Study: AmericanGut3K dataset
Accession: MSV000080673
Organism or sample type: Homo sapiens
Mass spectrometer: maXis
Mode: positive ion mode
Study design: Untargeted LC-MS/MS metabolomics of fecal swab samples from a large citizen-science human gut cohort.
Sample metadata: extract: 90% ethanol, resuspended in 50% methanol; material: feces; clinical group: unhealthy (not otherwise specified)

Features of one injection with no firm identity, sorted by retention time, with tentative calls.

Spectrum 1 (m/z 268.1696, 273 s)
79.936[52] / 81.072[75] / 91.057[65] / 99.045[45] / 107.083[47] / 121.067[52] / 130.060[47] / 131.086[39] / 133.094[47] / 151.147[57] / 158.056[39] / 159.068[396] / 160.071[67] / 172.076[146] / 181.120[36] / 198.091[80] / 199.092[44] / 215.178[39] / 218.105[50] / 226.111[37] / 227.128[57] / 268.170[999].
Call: Ion C18H22NO+, likely [M+H]+ of C18H21NO; structure open.

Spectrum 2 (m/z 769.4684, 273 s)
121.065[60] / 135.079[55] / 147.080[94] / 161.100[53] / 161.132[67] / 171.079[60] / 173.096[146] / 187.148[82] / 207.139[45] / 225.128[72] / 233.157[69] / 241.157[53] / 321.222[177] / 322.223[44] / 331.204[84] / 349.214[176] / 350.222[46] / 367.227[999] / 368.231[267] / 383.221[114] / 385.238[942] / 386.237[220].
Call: Ion formula probably C48H65O8+. Confidence 0.82.
Assigned peaks: m/z 385.238 C24H33O4+; m/z 383.221 C24H31O4+; m/z 367.227 C24H31O3+; m/z 349.214 C24H29O2+; m/z 331.204 C24H27O+; m/z 225.128 C16H17O+; m/z 207.139 C13H19O2+; m/z 187.148 C14H19+; m/z 173.096 C12H13O+; m/z 171.079 C12H11O+; m/z 161.132 C12H17+; m/z 147.080 C10H11O+; m/z 121.065 C8H9O+

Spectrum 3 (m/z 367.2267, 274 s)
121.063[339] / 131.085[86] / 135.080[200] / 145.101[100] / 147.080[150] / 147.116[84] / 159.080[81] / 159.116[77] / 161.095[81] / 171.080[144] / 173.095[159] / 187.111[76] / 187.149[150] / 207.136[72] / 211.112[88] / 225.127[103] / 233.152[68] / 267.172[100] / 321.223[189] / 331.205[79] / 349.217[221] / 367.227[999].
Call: Composition C24H31O3+; not identified further. Likely class: Steroids and steroid derivatives. Confidence 1.00.
Assigned peaks: m/z 367.227 C24H31O3+ (precursor); m/z 349.217 C24H29O2+ loss of H2O; m/z 331.205 C24H27O+ loss of 2 H2O; m/z 233.152 C15H21O2+; m/z 225.127 C16H17O+; m/z 211.112 C15H15O+; m/z 187.111 C13H15O+; m/z 173.095 C12H13O+; m/z 171.080 C12H11O+; m/z 159.116 C12H15+; m/z 159.080 C11H11O+; m/z 147.116 C11H15+; m/z 147.080 C10H11O+; m/z 145.101 C11H13+; m/z 135.080 C9H11O+; m/z 131.085 C10H11+

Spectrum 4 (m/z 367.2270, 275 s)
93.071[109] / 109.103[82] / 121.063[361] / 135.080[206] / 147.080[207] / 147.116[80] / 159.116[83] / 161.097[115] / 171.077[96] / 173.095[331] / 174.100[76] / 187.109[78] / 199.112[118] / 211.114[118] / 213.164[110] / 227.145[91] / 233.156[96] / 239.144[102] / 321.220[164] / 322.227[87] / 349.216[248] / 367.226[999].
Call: Composition C24H31O3+; not identified further. This scan alone may not settle the call.

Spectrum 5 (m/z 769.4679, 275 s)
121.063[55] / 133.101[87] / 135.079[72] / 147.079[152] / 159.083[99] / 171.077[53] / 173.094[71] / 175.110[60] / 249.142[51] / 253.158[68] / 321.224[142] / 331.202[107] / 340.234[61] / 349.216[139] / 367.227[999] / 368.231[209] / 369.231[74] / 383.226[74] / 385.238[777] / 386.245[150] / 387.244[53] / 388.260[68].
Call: Ion formula probably C48H65O8+. Another ion of the same compound would help confirm this. Confidence 0.74.
Assigned peaks: m/z 386.245 C24H34O4+•; m/z 385.238 C24H33O4+; m/z 367.227 C24H31O3+; m/z 349.216 C24H29O2+; m/z 253.158 C18H21O+; m/z 135.079 C9H11O+; m/z 133.101 C10H13+

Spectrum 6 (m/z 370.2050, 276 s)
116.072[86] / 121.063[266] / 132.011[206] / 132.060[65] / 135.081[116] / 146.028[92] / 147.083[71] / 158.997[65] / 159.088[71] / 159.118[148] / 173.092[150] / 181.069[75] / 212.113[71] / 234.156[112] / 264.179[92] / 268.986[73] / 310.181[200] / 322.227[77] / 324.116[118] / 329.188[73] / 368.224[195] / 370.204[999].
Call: Ion formula probably C19H32NO4S+. This scan alone may not settle the call.

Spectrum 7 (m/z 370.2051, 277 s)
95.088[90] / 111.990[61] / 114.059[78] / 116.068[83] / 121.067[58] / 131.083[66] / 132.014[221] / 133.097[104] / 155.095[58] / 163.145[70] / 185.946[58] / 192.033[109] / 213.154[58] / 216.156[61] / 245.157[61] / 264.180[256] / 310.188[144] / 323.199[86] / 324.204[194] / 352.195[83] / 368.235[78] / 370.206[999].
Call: Losses from the precursor: H2O to 352.195. Low-mass fragments fit 133.097 C5H13N2O2+. No confident formula. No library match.

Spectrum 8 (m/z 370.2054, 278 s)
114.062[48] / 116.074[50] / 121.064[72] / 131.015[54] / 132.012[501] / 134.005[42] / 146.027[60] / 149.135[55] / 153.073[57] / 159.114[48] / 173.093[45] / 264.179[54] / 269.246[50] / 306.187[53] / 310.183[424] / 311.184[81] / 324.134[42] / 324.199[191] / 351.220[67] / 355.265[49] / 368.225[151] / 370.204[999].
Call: Ion formula probably C19H32NO4S+. This scan alone may not settle the call. Confidence 0.72.
Assigned peaks: m/z 370.204 C19H32NO4S+ (precursor); m/z 324.199 C18H30NO2S+ loss of CH2O2; m/z 310.183 C17H28NO2S+ loss of C2H4O2; m/z 306.187 C18H28NOS+ loss of CH2O2 + H2O; m/z 153.073 C9H13S+; m/z 146.027 C5H8NO2S+; m/z 132.012 C4H6NO2S+; m/z 131.015 C5H7O2S+; m/z 121.064 C8H9O+

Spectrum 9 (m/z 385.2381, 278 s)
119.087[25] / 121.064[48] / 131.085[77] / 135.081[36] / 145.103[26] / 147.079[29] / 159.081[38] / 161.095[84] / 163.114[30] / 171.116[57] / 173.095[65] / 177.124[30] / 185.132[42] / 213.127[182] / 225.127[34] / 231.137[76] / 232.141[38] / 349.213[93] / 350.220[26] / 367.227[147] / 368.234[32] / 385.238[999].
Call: Ion formula probably C24H33O4+. Confidence 0.73.
Assigned peaks: m/z 385.238 C24H33O4+ (precursor); m/z 368.234 C24H32O3+•; m/z 367.227 C24H31O3+ loss of H2O; m/z 231.137 C15H19O2+; m/z 225.127 C16H17O+; m/z 213.127 C15H17O+; m/z 185.132 C14H17+; m/z 171.116 C13H15+; m/z 161.095 C11H13O+; m/z 135.081 C9H11O+; m/z 131.085 C10H11+; m/z 121.064 C8H9O+
Structure candidates for C24H32O4 [M+H]+, most likely first: CC12CCC(=O)C=C1C=CC1C2CCC2(C)C1C1CCC1C2(O)CCC(=O)O (29%); CC(=O)C1(CC(=O)O)CCC2C3C=C(C)C4=CC(=O)CCC4(C)C3CCC21C (4%); CC(CCC(=O)O)C1CCC2C3C=CC4=CC(=O)CCC4(C)C3CC(=O)C12C (4%); not listed (63%)

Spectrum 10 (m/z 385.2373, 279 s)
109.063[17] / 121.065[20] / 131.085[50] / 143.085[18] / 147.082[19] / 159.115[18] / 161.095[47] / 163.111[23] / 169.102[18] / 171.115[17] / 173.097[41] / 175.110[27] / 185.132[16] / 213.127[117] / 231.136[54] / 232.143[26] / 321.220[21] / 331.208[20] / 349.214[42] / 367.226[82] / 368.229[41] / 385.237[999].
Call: Ion formula probably C24H33O4+. Confidence 0.80.
Assigned peaks: m/z 385.237 C24H33O4+ (precursor); m/z 367.226 C24H31O3+ loss of H2O; m/z 349.214 C24H29O2+ loss of 2 H2O; m/z 321.220 C23H29O+ loss of CH2O2 + H2O; m/z 213.127 C15H17O+; m/z 185.132 C14H17+; m/z 173.097 C12H13O+; m/z 163.111 C11H15O+; m/z 161.095 C11H13O+; m/z 143.085 C11H11+; m/z 131.085 C10H11+; m/z 121.065 C8H9O+

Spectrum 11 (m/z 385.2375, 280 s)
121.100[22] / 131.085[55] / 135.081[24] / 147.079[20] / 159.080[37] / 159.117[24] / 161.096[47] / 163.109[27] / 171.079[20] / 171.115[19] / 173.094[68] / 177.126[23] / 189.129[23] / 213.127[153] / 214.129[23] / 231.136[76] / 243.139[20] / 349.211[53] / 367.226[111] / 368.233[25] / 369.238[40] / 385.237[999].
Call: Ion C24H33O4+, likely [M+H]+ of C24H32O4; structure open. Confidence 0.72.
Assigned peaks: m/z 385.237 C24H33O4+ (precursor); m/z 368.233 C24H32O3+•; m/z 367.226 C24H31O3+ loss of H2O; m/z 213.127 C15H17O+; m/z 161.096 C11H13O+; m/z 159.117 C12H15+; m/z 159.080 C11H11O+; m/z 147.079 C10H11O+; m/z 131.085 C10H11+; m/z 121.100 C9H13+
Structure candidates for C24H32O4 [M+H]+, most likely first: CC12CCC(=O)C=C1C=CC1C2CCC2(C)C1C1CCC1C2(O)CCC(=O)O (38%); CC(=O)C1(CC(=O)O)CCC2C3C=C(C)C4=CC(=O)CCC4(C)C3CCC21C (5%); CC(CCC(=O)O)C1CCC2C3C=CC4=CC(=O)CCC4(C)C3CC(=O)C12C (5%); not listed (52%)

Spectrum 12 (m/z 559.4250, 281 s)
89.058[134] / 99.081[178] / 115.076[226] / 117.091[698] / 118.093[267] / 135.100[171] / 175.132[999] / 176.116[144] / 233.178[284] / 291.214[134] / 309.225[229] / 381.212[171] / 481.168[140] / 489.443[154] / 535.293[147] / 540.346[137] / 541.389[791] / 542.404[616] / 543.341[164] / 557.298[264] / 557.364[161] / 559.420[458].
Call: Low-mass fragments fit 117.091 C6H13O2+, 99.081 C6H11O+. No confident formula. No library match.

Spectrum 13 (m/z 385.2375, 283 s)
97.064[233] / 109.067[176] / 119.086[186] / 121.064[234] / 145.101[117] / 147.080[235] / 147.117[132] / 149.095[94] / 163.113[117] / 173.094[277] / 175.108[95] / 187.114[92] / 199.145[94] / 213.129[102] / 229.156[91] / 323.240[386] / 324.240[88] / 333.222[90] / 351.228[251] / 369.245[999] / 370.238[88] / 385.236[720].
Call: Composition C24H33O4+; not identified further. This scan alone may not settle the call.

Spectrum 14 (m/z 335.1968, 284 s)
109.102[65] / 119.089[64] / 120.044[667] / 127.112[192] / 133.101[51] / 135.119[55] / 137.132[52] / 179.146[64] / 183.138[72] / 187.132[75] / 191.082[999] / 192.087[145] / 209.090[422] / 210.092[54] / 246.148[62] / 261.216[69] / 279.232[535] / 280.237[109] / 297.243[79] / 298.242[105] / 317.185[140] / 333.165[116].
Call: Losses from the precursor: H2O to 317.185. Low-mass fragments fit 137.132 C10H17+, 133.101 C10H13+. No confident formula. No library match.

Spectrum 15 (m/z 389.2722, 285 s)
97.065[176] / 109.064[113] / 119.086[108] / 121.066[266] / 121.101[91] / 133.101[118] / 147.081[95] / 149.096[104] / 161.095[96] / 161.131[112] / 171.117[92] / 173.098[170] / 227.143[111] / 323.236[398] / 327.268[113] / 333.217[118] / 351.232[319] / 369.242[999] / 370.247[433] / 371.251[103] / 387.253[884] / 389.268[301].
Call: Low-mass fragments fit 171.117 C13H15+, 149.096 C10H13O+, 133.101 C10H13+, 121.101 C9H13+, 119.086 C9H11+, 97.065 C6H9O+. No confident formula. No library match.

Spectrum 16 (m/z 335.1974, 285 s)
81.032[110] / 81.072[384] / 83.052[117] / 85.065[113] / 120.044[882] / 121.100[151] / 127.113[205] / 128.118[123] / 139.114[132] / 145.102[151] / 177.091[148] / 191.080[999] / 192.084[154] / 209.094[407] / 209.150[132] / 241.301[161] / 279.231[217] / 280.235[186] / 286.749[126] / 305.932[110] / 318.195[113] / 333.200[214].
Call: Ion formula probably C18H32KO3+. Another ion of the same compound would help confirm this. Much of the strong signal is not assigned to this ion.

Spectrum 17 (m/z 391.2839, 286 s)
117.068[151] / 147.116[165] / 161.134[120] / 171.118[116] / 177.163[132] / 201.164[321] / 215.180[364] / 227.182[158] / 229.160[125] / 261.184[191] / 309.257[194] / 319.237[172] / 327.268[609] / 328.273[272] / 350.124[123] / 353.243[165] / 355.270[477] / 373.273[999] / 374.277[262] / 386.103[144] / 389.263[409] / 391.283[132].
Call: Composition C24H39O4+; not identified further.

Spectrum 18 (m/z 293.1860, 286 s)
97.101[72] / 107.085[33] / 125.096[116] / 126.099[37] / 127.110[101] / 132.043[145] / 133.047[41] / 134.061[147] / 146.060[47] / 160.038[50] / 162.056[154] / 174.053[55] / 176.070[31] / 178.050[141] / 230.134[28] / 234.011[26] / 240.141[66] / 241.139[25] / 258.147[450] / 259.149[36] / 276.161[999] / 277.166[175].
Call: Ion formula probably C16H25N2O3+. Another ion of the same compound would help confirm this.

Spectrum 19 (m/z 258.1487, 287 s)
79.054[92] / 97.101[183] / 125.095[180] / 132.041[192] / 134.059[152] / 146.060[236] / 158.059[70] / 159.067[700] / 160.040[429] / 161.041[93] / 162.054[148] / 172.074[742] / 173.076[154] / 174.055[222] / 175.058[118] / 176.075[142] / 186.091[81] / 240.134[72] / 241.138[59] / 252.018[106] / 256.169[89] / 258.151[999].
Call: Ion C16H20NO2+, likely [M+H]+ of C16H19NO2; structure open. Likely class: Quinolines and derivatives. Confidence 0.81.
Assigned peaks: m/z 258.151 C16H20NO2+ (precursor); m/z 186.091 C12H12NO+ loss of C4H8O; m/z 174.055 C10H8NO2+ loss of C6H12; m/z 162.054 C9H8NO2+ loss of C7H12; m/z 160.040 C9H6NO2+ loss of C7H14; m/z 159.067 C10H9NO+•; m/z 158.059 C10H8NO+; m/z 146.060 C9H8NO+; m/z 134.059 C8H8NO+; m/z 125.095 C8H13O+; m/z 97.101 C7H13+; m/z 79.054 C6H7+

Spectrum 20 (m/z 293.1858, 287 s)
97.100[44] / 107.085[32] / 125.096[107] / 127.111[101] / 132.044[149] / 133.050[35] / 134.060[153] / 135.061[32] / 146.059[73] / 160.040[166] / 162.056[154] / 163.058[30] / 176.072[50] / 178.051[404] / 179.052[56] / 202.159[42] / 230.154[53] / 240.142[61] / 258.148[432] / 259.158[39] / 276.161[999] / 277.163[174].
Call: Ion formula probably C16H25N2O3+. Another ion of the same compound would help confirm this.

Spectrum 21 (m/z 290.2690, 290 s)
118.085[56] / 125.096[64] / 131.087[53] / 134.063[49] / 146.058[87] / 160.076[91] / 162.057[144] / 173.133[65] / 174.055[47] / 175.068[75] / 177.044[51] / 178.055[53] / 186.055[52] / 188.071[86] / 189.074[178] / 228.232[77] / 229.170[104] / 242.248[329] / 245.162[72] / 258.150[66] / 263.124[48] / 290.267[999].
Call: Ion formula probably C16H36NO3+.

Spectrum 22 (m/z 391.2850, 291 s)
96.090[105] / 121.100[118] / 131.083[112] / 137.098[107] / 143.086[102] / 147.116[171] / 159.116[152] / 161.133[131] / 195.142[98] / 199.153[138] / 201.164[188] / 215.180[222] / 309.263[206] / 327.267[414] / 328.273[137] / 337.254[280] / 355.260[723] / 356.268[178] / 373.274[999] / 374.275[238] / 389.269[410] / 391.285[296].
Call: Composition C24H39O4+; not identified further. This scan alone may not settle the call.
